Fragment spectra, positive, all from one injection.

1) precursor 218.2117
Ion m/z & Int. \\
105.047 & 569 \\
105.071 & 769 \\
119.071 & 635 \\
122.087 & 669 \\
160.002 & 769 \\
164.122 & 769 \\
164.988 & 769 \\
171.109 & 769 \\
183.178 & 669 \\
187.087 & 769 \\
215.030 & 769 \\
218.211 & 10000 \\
Tentative composition C12H28NO2+. A better scan would help confirm this. It comes off at 2.7 min.

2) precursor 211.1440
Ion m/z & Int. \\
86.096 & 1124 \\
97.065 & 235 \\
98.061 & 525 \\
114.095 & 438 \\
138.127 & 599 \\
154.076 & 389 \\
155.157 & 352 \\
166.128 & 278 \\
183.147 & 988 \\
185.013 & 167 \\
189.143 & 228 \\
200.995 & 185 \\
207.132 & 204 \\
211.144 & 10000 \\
[M+H]+ of C11H18N2O2; a weak lead is Cyclo(proline-leucine), CC(C)CC1NC(=O)C2CCCN2C1=O or something close to it. It comes off at 2.7 min.

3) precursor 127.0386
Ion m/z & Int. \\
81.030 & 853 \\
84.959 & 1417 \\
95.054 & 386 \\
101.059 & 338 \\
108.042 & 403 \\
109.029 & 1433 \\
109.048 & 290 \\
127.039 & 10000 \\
The ion is C6H7O3+. It comes off at 2.7 min.

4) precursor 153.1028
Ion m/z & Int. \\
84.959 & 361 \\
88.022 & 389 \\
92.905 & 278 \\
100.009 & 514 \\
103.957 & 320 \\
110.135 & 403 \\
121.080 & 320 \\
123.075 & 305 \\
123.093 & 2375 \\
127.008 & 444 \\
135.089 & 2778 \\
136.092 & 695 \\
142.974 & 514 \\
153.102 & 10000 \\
The ion is C8H13N2O+. A better scan would help confirm this. It comes off at 2.8 min.

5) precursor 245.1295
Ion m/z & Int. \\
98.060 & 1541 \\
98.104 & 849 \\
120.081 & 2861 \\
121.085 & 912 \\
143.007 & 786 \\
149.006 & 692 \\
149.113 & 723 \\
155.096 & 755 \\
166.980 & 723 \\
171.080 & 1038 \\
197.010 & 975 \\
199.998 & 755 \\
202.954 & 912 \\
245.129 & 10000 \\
Tentative composition C14H17N2O2+. A better scan would help confirm this. It comes off at 2.8 min.

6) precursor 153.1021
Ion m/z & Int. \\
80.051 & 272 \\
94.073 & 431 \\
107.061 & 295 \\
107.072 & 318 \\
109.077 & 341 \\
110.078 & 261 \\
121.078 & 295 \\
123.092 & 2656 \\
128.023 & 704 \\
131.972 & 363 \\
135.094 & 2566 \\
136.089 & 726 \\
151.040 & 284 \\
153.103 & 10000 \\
The ion is C8H13N2O+. A better scan would help confirm this. It comes off at 2.8 min.

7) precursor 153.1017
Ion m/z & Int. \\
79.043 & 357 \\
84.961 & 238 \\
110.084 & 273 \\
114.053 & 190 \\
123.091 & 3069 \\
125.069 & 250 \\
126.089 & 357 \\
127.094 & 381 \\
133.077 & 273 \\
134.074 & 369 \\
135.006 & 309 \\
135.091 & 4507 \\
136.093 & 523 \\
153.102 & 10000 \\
Likely formula C8H12N2O ([M+H]+, ion C8H13N2O+). A better scan would help confirm this. It comes off at 2.8 min.
Ranked candidates for C8H12N2O [M+H]+: Cc1cnc(CCO)c(C)n1 (in silico), p=7%; CCc1cnc(CCO)cn1 (in silico), p=5%; CCc1cncc(CCO)n1 (in silico), p=5%; other, p=83%
Fragment ions: m/z 153.102 C8H13N2O+ precursor; m/z 135.091 C8H11N2+; m/z 123.091 C7H11N2+

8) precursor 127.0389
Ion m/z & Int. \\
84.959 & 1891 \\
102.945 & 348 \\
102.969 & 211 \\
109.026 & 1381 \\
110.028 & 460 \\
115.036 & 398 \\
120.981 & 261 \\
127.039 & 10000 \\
Tentative composition C6H7O3+. A better scan would help confirm this. It comes off at 2.8 min.

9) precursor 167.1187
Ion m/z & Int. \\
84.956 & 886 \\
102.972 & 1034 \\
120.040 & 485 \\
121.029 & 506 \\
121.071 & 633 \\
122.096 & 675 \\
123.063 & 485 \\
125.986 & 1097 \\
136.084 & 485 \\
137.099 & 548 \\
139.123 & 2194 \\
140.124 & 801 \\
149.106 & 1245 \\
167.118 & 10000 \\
Tentative composition C9H15N2O+. A better scan would help confirm this. It comes off at 2.8 min.

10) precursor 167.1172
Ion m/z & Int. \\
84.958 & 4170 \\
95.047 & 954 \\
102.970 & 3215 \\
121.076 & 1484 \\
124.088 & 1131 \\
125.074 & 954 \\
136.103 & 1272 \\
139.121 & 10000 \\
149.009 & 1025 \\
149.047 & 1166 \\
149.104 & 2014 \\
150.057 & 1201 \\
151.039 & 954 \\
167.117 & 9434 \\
Tentative composition C9H15N2O+. A better scan would help confirm this. It comes off at 2.9 min.

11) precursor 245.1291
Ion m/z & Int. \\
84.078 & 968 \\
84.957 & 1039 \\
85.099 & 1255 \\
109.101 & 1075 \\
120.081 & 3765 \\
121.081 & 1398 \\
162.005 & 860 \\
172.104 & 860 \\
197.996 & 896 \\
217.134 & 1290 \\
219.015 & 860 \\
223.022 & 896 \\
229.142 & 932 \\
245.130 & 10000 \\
Tentative composition C14H17N2O2+. It comes off at 2.9 min.

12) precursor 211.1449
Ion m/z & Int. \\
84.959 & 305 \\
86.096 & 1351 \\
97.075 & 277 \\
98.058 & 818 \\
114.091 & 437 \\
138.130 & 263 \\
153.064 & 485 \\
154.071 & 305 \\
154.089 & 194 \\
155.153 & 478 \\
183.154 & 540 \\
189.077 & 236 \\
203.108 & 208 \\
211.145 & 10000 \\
[M+H]+ of C11H18N2O2; a weak lead is Cyclo(proline-leucine), CC(C)CC1NC(=O)C2CCCN2C1=O or something close to it. It comes off at 2.9 min.

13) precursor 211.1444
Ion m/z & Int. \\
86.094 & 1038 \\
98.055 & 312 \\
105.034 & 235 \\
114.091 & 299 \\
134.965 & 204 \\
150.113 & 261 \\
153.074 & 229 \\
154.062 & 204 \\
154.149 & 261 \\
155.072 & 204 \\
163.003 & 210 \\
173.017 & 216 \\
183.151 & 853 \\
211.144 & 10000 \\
Tentative composition C11H19N2O2+. It comes off at 3.0 min.

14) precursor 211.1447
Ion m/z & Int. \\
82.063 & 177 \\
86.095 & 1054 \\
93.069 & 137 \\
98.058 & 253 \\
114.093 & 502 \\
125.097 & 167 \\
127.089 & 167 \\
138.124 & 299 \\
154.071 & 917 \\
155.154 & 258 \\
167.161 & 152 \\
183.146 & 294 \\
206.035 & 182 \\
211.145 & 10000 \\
[M+H]+ of C11H18N2O2; a weak lead is Cyclo(proline-leucine), CC(C)CC1NC(=O)C2CCCN2C1=O or something close to it. It comes off at 3.0 min.

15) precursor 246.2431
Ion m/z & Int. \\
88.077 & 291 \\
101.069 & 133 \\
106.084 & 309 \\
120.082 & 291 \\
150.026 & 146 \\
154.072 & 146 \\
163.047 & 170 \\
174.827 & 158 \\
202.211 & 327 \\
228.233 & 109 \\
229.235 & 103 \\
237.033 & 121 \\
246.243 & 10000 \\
Tentative composition C14H32NO2+. It comes off at 3.0 min.

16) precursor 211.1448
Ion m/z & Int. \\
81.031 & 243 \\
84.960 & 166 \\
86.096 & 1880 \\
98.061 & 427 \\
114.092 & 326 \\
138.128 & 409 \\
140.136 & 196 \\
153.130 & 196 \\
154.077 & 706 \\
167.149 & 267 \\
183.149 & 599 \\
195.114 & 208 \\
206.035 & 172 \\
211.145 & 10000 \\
[M+H]+ of C11H18N2O2; a weak lead is Cyclo(proline-leucine), CC(C)CC1NC(=O)C2CCCN2C1=O or something close to it. It comes off at 3.0 min.
Ranked candidates for C11H18N2O2 [M+H]+: Cyclo(proline-leucine), CC(C)CC1NC(=O)C2CCCN2C1=O, p=57%; CCCCC1NC(=O)C2CCCN2C1=O, p=5%; other, p=38%
Fragment ions: m/z 211.145 C11H19N2O2+ precursor; m/z 183.149 C10H19N2O+; m/z 138.128 C9H16N+; m/z 114.092 C6H12NO+; m/z 86.096 C5H12N+

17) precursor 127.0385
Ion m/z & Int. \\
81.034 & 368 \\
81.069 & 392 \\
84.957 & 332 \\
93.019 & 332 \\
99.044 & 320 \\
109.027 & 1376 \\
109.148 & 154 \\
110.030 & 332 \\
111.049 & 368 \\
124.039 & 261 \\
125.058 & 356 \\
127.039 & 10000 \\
The ion is C6H7O3+. It comes off at 3.0 min.

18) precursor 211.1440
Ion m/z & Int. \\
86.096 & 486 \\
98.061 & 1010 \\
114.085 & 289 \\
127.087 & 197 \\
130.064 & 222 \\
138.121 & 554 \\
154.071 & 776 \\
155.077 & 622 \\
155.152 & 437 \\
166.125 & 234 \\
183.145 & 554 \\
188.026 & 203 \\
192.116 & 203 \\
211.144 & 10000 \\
[M+H]+ of C11H18N2O2; a weak lead is Cyclo(proline-leucine), CC(C)CC1NC(=O)C2CCCN2C1=O or something close to it. It comes off at 3.1 min.

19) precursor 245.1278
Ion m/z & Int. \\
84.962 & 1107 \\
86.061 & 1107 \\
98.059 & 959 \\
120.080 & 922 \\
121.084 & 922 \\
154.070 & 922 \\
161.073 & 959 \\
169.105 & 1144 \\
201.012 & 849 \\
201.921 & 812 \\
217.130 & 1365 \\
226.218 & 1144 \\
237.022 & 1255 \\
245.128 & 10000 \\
Likely formula C14H16N2O2 ([M+H]+, ion C14H17N2O2+). It comes off at 3.1 min.

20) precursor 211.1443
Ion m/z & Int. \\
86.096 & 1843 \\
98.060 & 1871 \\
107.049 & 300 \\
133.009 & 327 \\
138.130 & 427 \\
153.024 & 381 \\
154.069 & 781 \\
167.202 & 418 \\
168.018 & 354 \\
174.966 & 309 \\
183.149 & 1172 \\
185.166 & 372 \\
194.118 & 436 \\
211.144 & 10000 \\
[M+H]+ of C11H18N2O2; a weak lead is Cyclo(proline-leucine), CC(C)CC1NC(=O)C2CCCN2C1=O or something close to it. It comes off at 3.1 min.

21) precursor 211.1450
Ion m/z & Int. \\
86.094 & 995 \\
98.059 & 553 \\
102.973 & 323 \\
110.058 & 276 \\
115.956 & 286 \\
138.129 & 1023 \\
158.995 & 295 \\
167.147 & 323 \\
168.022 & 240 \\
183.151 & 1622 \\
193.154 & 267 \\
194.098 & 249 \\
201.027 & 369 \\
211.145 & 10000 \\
Tentative composition C11H19N2O2+. It comes off at 3.1 min.

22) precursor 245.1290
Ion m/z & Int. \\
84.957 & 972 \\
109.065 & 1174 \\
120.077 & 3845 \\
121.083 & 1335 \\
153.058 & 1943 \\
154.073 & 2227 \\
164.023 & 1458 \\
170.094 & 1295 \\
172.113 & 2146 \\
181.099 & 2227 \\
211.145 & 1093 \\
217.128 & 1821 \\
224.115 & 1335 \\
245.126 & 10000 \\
The ion is C14H17N2O2+. A better scan would help confirm this. It comes off at 3.2 min.

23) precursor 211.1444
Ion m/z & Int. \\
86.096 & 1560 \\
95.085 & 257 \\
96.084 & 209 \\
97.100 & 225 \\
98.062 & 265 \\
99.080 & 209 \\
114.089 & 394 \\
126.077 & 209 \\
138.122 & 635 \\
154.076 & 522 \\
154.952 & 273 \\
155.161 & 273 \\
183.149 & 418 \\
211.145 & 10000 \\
[M+H]+ of C11H18N2O2; a weak lead is Cyclo(proline-leucine), CC(C)CC1NC(=O)C2CCCN2C1=O or something close to it. It comes off at 3.2 min.

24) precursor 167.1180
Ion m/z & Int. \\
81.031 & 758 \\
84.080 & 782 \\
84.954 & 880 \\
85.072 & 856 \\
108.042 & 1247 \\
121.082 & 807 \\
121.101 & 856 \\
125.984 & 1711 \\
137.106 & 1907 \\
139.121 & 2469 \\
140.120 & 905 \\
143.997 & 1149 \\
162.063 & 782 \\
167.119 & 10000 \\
Tentative composition C9H15N2O+. It comes off at 3.2 min.

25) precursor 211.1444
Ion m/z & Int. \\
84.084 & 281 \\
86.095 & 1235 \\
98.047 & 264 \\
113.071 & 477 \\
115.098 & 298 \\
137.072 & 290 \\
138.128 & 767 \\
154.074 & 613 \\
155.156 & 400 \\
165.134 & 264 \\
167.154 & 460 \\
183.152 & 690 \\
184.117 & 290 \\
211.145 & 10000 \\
The ion is C11H19N2O2+. It comes off at 3.2 min.

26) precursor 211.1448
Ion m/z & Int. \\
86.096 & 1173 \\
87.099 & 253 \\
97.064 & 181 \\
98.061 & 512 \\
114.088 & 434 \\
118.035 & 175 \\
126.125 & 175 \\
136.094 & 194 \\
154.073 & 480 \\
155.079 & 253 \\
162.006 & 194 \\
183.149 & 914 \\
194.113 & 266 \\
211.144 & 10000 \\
[M+H]+ of C11H18N2O2; a weak lead is Cyclo(proline-leucine), CC(C)CC1NC(=O)C2CCCN2C1=O or something close to it. It comes off at 3.2 min.

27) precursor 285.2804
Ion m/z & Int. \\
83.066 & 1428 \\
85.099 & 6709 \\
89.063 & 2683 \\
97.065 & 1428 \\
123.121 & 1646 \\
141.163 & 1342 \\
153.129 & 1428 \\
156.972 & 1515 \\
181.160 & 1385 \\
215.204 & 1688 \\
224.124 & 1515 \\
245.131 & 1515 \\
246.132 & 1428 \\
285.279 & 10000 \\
The ion is C18H37O2+. A better scan would help confirm this. Much of the strong signal is not assigned to this ion. It comes off at 3.2 min.

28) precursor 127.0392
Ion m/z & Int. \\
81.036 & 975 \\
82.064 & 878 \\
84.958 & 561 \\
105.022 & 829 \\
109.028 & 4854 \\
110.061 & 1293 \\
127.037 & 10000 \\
The ion is C6H7O3+. A better scan would help confirm this. It comes off at 3.2 min.
Fragment ions: m/z 127.037 C6H7O3+ precursor; m/z 109.028 C6H5O2+

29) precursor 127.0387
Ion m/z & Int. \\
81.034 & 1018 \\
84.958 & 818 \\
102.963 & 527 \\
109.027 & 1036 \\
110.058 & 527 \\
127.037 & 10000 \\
The ion is C6H7O3+. It comes off at 3.3 min.

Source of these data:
Mass spectrometer: maXis
Run type: blank
Method: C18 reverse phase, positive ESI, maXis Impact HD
Title: HMP cultures full set
Repository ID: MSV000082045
